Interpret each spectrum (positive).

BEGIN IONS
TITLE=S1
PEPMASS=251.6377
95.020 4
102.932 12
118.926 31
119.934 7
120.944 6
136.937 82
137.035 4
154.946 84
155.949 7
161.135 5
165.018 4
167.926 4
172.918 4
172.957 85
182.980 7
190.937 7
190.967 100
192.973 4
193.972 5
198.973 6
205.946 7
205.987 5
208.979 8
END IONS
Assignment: Likely inorganic or metal-containing ion. tR 3.1 min.

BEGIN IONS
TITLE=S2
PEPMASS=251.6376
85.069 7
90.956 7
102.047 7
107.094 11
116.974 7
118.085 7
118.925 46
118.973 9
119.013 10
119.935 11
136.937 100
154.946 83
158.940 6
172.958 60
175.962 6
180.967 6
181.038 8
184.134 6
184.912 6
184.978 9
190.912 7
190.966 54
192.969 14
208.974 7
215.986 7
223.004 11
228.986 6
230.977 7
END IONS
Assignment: Likely inorganic or metal-containing ion. tR 3.2 min.

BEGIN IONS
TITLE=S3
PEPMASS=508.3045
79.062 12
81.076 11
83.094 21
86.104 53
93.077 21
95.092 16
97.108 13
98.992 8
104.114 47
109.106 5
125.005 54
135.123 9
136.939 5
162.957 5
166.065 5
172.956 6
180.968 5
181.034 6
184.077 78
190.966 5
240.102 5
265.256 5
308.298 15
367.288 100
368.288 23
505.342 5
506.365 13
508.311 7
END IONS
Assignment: The ion is C24H47NO8P+. tR 3.2 min.

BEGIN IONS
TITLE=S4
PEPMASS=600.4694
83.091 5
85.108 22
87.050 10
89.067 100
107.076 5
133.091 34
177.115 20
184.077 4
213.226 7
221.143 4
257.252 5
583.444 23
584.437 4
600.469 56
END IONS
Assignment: The ion is C30H66NO10+. Much of the strong signal is not assigned to this ion. tR 3.4 min.

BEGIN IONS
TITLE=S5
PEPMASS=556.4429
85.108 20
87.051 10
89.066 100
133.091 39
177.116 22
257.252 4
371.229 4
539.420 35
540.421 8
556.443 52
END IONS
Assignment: Ion formula probably C28H62NO9+. This spectrum alone may not be enough to confirm it. Much of the strong signal is not assigned to this ion. tR 3.4 min.

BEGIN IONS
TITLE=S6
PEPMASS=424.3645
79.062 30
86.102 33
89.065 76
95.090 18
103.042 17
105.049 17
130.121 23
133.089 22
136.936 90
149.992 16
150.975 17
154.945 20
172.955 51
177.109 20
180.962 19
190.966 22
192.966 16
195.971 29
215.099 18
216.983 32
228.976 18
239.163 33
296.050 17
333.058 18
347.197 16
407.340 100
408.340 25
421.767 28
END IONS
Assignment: Ion formula probably C22H50NO6+. This spectrum alone may not be enough to confirm it. Much of the strong signal is not assigned to this ion. tR 3.5 min.

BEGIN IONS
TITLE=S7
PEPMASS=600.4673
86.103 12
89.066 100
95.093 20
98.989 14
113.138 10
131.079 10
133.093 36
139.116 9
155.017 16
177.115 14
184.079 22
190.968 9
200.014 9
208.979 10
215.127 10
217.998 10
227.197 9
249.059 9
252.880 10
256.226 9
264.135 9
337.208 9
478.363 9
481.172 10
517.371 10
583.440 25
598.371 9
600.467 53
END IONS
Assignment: Ion formula probably C30H66NO10+. This scan alone may not settle the call. Much of the strong signal is not assigned to this ion. tR 3.5 min.

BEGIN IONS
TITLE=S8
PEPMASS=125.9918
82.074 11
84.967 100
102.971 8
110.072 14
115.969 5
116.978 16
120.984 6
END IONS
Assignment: Likely inorganic or metal-containing ion. tR 3.5 min.

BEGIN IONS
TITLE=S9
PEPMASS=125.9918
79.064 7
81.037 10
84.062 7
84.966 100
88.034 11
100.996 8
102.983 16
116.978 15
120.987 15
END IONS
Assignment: Likely inorganic or metal-containing ion. tR 3.5 min.

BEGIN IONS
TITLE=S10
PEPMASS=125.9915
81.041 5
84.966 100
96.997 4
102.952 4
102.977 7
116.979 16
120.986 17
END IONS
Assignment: Likely inorganic or metal-containing ion. tR 3.6 min.

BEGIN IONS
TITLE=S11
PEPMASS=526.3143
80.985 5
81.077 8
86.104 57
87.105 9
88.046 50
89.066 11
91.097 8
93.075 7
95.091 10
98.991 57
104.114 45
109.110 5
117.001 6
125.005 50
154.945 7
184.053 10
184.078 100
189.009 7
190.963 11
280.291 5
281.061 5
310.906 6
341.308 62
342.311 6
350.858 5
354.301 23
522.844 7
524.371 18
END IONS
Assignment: Ion formula probably C24H49NO9P+. Much of the strong signal is not assigned to this ion. tR 3.6 min.

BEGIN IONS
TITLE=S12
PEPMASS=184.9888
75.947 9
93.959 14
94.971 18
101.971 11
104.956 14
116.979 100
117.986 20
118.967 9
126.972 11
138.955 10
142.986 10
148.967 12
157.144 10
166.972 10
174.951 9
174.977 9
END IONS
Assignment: Likely inorganic or metal-containing ion. This scan alone may not settle the call. tR 3.6 min.

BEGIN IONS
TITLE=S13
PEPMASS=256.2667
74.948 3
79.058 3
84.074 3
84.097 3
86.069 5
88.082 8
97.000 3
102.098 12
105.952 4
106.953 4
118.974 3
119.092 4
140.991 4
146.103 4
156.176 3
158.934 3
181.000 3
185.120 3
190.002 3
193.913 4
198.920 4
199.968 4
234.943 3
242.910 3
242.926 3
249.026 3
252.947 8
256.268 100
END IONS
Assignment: No confident match or formula. tR 3.7 min.

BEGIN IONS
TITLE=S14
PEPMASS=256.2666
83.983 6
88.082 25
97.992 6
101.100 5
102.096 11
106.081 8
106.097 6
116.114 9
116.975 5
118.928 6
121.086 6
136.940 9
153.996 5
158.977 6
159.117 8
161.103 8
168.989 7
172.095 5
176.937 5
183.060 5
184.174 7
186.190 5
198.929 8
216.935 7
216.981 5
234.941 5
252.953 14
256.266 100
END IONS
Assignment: Unknown. tR 3.7 min.

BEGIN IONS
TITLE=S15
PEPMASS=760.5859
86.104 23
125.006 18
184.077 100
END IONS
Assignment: C42H83NO8P+; most likely C42H82NO8P as [M+H]+. No structure assigned. This scan alone may not settle the call. tR 3.7 min.
Assigned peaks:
m/z 184.077 C12H10NO+

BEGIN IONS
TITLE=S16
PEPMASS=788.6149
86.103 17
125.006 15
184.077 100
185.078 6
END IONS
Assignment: Likely the lipid PC 36:1 (C44H86NO8P, [M+H]+). This scan alone may not settle the call. tR 3.8 min.
Assigned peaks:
m/z 184.077 C12H10NO+

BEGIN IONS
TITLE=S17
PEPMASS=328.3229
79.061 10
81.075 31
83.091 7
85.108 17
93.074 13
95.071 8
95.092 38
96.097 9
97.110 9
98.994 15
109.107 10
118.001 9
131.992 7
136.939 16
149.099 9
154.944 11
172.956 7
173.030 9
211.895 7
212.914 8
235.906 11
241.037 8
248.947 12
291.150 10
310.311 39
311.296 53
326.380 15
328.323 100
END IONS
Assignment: Ion formula probably C20H42NO2+. tR 3.9 min.

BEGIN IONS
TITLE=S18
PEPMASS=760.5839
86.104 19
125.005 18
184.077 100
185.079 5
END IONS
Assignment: Tentatively the lipid PC 34:1 (C42H82NO8P, [M+H]+). This spectrum alone may not be enough to confirm it. tR 3.9 min.
Assigned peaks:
m/z 184.077 C12H10NO+

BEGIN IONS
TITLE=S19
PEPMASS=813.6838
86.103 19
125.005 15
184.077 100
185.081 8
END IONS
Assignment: C47H94N2O6P+; most likely C47H93N2O6P as [M+H]+. No structure assigned. tR 4.1 min.
Assigned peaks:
m/z 184.077 C12H10NO+

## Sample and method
Source: Mus musculus
Acquired on: impact
Sample metadata: treatment: uninfected control; time: 8 weeks post-infection; material: ear tissue, lesion-adjacent edge or matched edge; extract: organic (dichloromethane:methanol 3:1)
Study: Leishmania major ear infection Apr 2017
